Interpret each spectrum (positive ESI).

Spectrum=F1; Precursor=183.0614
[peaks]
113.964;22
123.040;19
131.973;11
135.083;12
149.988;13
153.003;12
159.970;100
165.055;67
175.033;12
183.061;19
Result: Precursor loses C2H4O2 to 123.040. Formula: undetermined. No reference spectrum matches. tR 73 s.

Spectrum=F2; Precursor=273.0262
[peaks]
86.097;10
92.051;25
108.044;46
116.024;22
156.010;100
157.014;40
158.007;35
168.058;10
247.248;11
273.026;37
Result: Formula: undetermined. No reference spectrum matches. tR 136 s.

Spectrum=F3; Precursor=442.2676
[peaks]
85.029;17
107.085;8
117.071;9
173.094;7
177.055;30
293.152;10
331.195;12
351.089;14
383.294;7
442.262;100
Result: By mass alone: 117.071 C9H9+, 107.085 C8H11+, 85.029 C4H5O2+. Formula: undetermined. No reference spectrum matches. tR 242 s.

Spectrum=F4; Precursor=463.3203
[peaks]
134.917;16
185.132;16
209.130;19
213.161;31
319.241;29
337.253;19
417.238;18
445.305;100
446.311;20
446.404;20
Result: Formula: undetermined. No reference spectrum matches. tR 374 s.

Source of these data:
Sample origin: Homo sapiens
Acquired on: impact
Run details: clinical group: healthy; extract: ethanol-water (9:1); method: C18 reverse phase, ESI positive, Maxis Impact HD; time: day 6; material: feces
Data set: Malawi Legume Study
